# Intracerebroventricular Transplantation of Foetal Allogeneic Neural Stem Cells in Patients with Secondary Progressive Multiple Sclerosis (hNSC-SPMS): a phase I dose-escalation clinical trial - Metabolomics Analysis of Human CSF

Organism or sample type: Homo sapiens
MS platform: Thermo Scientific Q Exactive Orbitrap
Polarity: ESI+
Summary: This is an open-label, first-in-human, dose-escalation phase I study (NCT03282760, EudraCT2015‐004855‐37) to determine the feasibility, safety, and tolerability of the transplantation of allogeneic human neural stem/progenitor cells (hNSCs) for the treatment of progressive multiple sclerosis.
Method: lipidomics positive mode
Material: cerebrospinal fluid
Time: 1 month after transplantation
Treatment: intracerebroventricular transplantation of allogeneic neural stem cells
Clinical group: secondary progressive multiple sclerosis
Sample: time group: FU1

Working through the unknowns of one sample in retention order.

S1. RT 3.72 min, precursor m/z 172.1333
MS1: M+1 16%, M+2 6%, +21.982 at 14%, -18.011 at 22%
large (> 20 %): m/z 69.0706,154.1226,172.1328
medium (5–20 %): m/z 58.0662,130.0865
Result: Ion C9H18NO2+, likely [M+H]+ of C9H17NO2; structure open.
Peaks: 58.0662 C3H8N+; 69.0706 C5H9+; 130.0865 C6H12NO2+; 154.1226 C9H16NO+; 172.1328 precursor

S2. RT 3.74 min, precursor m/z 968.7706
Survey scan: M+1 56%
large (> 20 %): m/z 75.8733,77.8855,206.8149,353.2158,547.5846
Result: Best ion formula, uncertain: C63H102NO6+. Some main peaks are unassigned, so the spectrum may be mixed.

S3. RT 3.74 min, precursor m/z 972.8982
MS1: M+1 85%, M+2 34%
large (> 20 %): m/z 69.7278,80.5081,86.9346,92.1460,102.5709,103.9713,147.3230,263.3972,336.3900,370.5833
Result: Best ion formula, uncertain: C62H118NO6+. Some main peaks are unassigned, so the spectrum may be mixed.

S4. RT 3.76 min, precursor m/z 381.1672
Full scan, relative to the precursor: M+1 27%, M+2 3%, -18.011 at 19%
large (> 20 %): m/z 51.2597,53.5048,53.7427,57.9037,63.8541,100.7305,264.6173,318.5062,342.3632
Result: Ion formula C21H26NaO5+; adduct and structure open. Another ion of the same compound would help confirm this. Some main peaks are unassigned, so the spectrum may be mixed.

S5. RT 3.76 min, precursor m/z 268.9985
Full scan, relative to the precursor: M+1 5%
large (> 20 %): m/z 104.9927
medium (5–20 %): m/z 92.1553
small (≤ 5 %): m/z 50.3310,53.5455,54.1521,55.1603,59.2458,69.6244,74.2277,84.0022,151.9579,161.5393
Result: Probably not a sample metabolite as such: salt cluster ion, C6H9O6Na4+. A better scan would help confirm this.

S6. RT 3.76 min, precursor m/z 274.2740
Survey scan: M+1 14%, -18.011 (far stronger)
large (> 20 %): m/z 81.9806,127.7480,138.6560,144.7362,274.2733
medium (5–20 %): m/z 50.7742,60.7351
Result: Best ion formula, uncertain: C16H36NO2+. A better scan would help confirm this. Some main peaks are unassigned, so the spectrum may be mixed.

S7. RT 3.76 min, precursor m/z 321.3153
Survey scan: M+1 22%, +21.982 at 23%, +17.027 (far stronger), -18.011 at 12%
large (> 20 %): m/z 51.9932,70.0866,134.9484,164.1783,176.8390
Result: Ion formula C22H41O+; adduct and structure open. Another ion of the same compound would help confirm this. Some main peaks are unassigned, so the spectrum may be mixed.

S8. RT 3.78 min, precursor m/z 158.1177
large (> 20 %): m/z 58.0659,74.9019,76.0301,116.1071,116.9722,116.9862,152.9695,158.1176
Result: Ion C8H16NO2+, likely [M+H]+ of C8H15NO2; structure open. The spectrum may be mixed.
